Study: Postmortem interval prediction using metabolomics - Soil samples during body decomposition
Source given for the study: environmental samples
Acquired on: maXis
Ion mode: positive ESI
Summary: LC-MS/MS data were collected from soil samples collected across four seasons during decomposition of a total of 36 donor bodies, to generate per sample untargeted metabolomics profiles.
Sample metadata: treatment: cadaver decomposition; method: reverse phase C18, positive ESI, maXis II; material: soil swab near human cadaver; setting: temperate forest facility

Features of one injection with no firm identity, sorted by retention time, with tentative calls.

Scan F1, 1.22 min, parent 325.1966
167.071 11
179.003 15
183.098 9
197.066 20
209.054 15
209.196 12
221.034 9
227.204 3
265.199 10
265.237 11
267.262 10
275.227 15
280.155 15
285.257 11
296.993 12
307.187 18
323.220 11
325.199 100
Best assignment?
Best ion formula, uncertain: C16H30NaO5+. This ion alone may not settle the call.

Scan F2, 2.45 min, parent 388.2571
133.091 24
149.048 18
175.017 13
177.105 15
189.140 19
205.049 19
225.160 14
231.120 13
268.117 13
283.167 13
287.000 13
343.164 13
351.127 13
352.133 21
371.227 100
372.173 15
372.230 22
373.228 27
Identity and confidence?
Best ion formula, uncertain: C16H38NO9+. A better scan would help confirm this.

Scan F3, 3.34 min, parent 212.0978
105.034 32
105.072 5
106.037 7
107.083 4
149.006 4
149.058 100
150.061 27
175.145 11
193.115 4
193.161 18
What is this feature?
Tentatively 2-(2-Hydroxyethoxy)ethyl benzoate, O=C(OCCOCCO)c1ccccc1 (C11H14O4, [M+H]+). The selected precursor is its M+1 isotope peak.

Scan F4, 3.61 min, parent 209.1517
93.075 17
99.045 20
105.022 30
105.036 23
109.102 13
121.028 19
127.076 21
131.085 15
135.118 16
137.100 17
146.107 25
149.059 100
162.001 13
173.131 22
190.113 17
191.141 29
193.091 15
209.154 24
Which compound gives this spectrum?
Best ion formula, uncertain: C13H21O2+. This spectrum alone may not be enough to confirm it. Some main peaks are unassigned, so the spectrum may be mixed.

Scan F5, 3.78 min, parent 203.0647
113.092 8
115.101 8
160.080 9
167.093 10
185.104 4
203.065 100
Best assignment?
Best ion formula, uncertain: C10H12NaO3+. This ion alone may not settle the call.

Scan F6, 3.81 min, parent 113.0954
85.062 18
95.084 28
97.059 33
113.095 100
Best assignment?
C7H13O+; most likely C7H12O as [M+H]+. No structure assigned.

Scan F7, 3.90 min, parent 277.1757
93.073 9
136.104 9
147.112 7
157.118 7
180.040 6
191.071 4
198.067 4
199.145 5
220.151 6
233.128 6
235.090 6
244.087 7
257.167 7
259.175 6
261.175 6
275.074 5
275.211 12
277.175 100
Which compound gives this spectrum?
Best ion formula, uncertain: C15H26NaO3+. This ion alone may not settle the call.

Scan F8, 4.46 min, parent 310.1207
98.966 10
100.022 66 C4H6NS+
111.080 10 C7H11O+ (C5H14NO3PS lost)
116.015 25 C4H6NOS+ (C8H19O3P lost)
118.033 39 C4H8NOS+ (C8H17O3P lost)
166.934 38
166.956 85 C3H4O4PS+ (C9H21N lost)
167.952 15 C2H3NO4PS+ (C10H22 lost)
175.098 11
197.995 15
223.015 41
254.058 25
275.197 19
279.081 30 C11H20O4PS+ (CH5N lost)
291.174 14
293.205 18
308.170 12
310.122 100 C12H25NO4PS+ precursor
Best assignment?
C12H25NO4PS+; most likely C12H24NO4PS as [M+H]+. No structure assigned. A better scan would help confirm this.

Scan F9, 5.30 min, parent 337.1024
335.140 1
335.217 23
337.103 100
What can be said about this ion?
Composition C18H18NaO5+; not identified further. This ion alone may not settle the call.

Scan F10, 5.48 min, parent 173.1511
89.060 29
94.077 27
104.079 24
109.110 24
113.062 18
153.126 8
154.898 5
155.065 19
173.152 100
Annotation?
Best ion formula, uncertain: C10H21O2+. A better scan would help confirm this.

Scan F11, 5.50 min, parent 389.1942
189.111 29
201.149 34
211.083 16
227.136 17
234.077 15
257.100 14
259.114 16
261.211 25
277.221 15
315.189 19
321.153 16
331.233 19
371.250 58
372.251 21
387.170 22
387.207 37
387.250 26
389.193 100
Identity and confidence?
Not annotated.

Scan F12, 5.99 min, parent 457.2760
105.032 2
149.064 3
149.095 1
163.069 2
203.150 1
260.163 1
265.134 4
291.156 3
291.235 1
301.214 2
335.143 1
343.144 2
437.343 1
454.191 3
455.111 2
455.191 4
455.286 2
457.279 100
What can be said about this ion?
Composition C22H42NaO8+; not identified further. This ion alone may not settle the call.

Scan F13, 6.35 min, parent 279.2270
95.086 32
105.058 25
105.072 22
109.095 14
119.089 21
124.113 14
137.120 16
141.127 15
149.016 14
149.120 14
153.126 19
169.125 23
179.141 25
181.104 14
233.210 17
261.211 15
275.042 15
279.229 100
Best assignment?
Not annotated.

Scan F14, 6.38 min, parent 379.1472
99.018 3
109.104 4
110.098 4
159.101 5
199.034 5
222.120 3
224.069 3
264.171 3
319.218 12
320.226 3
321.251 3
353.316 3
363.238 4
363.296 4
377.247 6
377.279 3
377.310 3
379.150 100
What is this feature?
Best ion formula, uncertain: C21H24NaO5+. This ion alone may not settle the call.

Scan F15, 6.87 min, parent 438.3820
89.062 7
133.086 22
177.117 7
195.119 5
197.123 3
239.147 22 C10H23O6+ (C13H29N lost)
271.257 4
421.220 4
421.296 10
421.354 100 C23H49O6+ (NH3 lost)
422.287 3
422.356 17
423.361 3
438.382 17 C23H52NO6+ precursor
Annotation?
Best ion formula, uncertain: C23H52NO6+. This ion alone may not settle the call.

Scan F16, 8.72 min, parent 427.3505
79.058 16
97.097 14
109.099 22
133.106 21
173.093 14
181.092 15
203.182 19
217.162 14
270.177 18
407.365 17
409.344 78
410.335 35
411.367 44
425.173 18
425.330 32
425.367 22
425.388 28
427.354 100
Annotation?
Best ion formula, uncertain: C29H47O2+. A better scan would help confirm this. Some main peaks are unassigned, so the spectrum may be mixed.

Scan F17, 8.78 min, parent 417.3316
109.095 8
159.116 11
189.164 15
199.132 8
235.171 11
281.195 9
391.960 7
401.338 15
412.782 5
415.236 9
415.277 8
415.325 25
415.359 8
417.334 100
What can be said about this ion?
Ranked ion formulas (unconfirmed): C27H45O3+ (54% of fragment height).
